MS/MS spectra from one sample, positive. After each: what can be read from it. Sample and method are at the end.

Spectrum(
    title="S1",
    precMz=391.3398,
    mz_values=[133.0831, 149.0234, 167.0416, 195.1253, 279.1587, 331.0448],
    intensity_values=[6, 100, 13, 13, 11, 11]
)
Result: Tentative composition C22H47O5+. Another ion of the same compound would help confirm this. RT = 156 s

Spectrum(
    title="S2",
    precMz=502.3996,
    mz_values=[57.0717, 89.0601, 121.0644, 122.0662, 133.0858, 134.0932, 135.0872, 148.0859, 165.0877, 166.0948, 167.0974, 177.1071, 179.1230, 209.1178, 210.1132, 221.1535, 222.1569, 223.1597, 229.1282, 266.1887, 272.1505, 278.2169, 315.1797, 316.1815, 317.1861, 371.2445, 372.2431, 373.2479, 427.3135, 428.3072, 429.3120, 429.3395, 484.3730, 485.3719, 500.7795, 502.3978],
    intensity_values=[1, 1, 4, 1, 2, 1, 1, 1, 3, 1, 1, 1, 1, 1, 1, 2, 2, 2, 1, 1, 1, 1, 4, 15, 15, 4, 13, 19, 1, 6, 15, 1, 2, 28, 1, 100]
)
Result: Tentative composition C28H54NO6+. What was isolated is the M+2 isotope of that ion. RT = 141 s

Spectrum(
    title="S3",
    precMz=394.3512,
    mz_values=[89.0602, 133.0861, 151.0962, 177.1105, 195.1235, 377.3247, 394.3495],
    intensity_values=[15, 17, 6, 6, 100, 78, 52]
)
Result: Fragments with one fitting formula: 133.0861 C6H13O3+, 89.0602 C4H9O2+. Commonly read as 133.0861 (polyethylene glycol unit), though other structures fit. RT = 128 s

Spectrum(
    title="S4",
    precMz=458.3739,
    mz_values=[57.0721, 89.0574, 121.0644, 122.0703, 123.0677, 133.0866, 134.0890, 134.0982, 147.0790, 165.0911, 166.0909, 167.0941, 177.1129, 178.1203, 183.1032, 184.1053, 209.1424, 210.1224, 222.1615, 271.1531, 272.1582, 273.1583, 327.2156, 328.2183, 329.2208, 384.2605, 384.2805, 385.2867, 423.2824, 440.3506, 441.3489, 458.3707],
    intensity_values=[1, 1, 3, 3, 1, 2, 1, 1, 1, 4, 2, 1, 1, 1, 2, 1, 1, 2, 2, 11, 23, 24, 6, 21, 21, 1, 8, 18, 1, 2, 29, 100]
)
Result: Losses from the precursor: NH3 to 441.3489. Fragments with one fitting formula: 133.0866 C6H13O3+. RT = 145 s

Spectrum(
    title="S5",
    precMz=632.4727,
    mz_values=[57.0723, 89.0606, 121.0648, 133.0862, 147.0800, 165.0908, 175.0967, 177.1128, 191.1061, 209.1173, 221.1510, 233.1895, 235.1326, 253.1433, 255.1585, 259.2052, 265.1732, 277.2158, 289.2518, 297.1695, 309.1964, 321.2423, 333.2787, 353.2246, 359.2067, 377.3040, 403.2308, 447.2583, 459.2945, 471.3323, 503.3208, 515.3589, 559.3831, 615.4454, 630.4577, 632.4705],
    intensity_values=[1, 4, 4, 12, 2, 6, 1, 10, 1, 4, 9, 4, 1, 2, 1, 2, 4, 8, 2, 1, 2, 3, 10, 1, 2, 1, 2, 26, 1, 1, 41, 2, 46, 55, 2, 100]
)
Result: Tentative composition C34H66NO9+. Likely class: Benzene and substituted derivatives. (p = 0.69). RT = 134 s.
Chance of each structure for C34H62O9 [M+NH4]+: 10% CC(C)(C)CC(C)(C)c1ccc(OCCOCCOCCOCCOCCOCCOCCOCCO)c(C(C)(C)C)c1 (in silico); 7% CC(C)(C)c1ccc(OCCOCCOCCOCCOCCOCCOCCOCCO)c(C(C)(C)C)c1C(C)(C)C; 3% CC(C)(C)c1cc(C(C)(C)C)c(OCCOCCOCCOCCOCCOCCOCCOCCO)c(C(C)(C)C)c1 (in silico); 80% other
Assigned peaks: 632.4705: C34H66NO9+ (precursor); 615.4454: C34H63O9+ (NH3 lost); 559.3831: C30H55O9+ (C4H11N lost); 503.3208: C26H47O9+; 447.2583: C22H39O9+; 403.2308: C20H35O8+; 359.2067: C18H31O7+; 333.2787: C22H37O2+; 321.2423: C20H33O3+; 289.2518: C20H33O+; 277.2158: C18H29O2+; 233.1895: C16H25O+; 209.1173: C12H17O3+; 165.0908: C10H13O2+; 147.0800: C10H11O+; 121.0648: C8H9O+

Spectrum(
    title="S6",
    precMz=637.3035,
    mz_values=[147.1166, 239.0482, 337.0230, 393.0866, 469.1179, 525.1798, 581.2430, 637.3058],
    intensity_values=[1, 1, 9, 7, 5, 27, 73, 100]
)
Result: Tentative composition C33H51O8P2+. Another ion of the same compound would help confirm this. (p = 0.75). RT = 152 s.
Assigned peaks: 637.3058: C33H51O8P2+ (precursor); 581.2430: C29H43O8P2+ (C4H8 lost); 525.1798: C25H35O8P2+; 469.1179: C21H27O8P2+; 393.0866: C15H23O8P2+; 337.0230: C11H15O8P2+

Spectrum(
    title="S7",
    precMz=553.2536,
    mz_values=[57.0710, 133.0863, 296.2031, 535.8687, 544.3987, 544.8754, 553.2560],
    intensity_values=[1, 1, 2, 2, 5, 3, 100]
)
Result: Tentative composition C33H38NaO6+. Another ion of the same compound would help confirm this. RT = 133 s

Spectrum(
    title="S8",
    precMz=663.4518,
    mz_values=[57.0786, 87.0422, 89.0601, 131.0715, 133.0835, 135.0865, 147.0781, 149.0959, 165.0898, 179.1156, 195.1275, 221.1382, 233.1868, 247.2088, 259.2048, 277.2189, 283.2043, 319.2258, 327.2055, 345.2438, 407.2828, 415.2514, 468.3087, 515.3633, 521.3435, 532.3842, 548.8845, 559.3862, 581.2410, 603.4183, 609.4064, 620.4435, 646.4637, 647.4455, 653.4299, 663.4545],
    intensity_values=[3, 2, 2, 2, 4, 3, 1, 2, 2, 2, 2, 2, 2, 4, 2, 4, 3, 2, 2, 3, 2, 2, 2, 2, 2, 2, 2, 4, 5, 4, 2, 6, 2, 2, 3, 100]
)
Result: Tentative composition C42H64O4P+. This spectrum alone may not be enough to confirm it. RT = 150 s

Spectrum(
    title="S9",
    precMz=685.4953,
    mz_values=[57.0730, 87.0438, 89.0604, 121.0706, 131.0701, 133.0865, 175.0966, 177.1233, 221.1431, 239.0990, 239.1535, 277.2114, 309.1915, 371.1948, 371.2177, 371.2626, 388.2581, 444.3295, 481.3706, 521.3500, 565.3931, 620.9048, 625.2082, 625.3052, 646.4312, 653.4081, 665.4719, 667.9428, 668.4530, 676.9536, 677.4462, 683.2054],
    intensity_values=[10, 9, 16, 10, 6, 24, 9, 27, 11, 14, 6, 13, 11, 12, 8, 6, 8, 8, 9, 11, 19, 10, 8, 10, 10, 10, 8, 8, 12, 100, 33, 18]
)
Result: Fragments with one fitting formula: 133.0865 C6H13O3+, 89.0604 C4H9O2+, 87.0438 C4H7O2+. Commonly read as 133.0865 (polyethylene glycol unit), 89.0604 (polyethylene glycol unit), though other structures fit. RT = 131 s

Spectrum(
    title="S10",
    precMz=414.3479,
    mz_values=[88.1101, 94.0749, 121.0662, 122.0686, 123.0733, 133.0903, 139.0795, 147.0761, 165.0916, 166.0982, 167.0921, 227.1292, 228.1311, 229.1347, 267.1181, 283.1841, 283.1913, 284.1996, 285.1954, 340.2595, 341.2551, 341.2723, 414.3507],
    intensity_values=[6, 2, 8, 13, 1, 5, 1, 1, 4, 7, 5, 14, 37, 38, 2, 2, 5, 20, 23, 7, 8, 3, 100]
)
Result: Tentative composition C24H46NO4+. What was isolated is the M+2 isotope of that ion. RT = 148 s

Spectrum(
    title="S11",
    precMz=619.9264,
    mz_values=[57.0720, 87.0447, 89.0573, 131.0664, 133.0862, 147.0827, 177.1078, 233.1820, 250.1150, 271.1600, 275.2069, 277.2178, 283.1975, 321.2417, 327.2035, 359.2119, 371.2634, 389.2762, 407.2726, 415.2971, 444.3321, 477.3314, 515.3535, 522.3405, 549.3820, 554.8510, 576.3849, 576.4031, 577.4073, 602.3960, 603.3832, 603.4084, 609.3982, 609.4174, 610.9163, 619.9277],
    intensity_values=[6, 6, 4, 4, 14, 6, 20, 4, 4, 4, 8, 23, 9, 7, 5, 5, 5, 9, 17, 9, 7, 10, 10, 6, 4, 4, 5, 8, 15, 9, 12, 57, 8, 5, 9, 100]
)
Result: Fragments with one fitting formula: 133.0862 C6H13O3+, 87.0447 C4H7O2+. Commonly read as 133.0862 (polyethylene glycol unit), though other structures fit. RT = 146 s

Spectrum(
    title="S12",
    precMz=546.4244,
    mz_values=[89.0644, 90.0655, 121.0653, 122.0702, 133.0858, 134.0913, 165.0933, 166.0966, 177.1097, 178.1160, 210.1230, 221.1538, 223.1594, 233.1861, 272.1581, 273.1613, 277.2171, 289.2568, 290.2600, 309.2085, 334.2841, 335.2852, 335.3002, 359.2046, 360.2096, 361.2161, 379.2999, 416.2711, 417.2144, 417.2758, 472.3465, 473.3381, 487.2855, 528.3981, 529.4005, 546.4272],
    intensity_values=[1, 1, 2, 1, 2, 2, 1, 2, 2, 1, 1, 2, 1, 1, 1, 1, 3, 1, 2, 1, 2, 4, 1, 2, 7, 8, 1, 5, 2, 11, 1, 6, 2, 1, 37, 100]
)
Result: Losses from the precursor: NH3 to 529.4005. Fragments with one fitting formula: 121.0653 C8H9O+. RT = 128 s

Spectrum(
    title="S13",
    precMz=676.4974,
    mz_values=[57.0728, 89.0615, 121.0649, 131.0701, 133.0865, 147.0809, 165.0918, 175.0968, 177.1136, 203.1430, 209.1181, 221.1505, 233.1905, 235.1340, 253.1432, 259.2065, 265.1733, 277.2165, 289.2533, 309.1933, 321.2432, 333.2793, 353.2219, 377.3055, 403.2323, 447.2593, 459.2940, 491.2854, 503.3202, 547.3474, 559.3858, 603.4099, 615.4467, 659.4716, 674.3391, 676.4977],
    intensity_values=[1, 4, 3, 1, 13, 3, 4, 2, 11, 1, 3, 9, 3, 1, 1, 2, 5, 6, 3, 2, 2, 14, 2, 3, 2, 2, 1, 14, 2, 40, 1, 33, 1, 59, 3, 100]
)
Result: C36H70NO10+; most likely C36H66O10 as [M+NH4]+. No structure assigned. Likely class: Benzene and substituted derivatives. (p = 0.89). RT = 129 s.
Assigned peaks: 676.4977: C36H70NO10+ (precursor); 659.4716: C36H67O10+ (NH3 lost); 603.4099: C32H59O10+ (C4H11N lost); 547.3474: C28H51O10+; 491.2854: C24H43O10+; 333.2793: C22H37O2+; 321.2432: C20H33O3+; 289.2533: C20H33O+; 277.2165: C18H29O2+; 233.1905: C16H25O+; 209.1181: C12H17O3+; 165.0918: C10H13O2+; 147.0809: C10H11O+; 121.0649: C8H9O+

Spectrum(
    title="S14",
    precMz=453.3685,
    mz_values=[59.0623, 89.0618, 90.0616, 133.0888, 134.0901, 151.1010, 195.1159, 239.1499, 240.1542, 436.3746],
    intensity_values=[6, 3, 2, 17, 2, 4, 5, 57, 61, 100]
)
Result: Tentative composition C26H49N2O4+. Another ion of the same compound would help confirm this. RT = 151 s

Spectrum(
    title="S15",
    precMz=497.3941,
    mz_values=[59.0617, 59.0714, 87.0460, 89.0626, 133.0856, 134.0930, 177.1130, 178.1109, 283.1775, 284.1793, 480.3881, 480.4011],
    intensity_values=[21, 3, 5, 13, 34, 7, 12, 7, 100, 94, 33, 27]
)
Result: The ion is C28H53N2O5+. Another ion of the same compound would help confirm this. RT = 146 s

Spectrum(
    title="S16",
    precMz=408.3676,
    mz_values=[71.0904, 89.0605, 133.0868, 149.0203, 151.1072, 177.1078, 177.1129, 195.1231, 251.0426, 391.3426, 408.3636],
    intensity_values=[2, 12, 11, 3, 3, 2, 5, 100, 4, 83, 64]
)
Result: Losses from the precursor: NH3 to 391.3426. Fragments with one fitting formula: 133.0868 C6H13O3+, 89.0605 C4H9O2+. RT = 153 s

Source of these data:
Sample origin: Rattus norvegicus
Study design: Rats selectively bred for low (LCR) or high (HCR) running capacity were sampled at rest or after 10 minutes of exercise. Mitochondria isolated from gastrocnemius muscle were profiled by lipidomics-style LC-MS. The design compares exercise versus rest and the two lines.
Sample: method: positive mode; treatment: rest (no exercise); material: isolated skeletal muscle mitochondria (gastrocnemius); strain: low capacity runner (LCR)
Title: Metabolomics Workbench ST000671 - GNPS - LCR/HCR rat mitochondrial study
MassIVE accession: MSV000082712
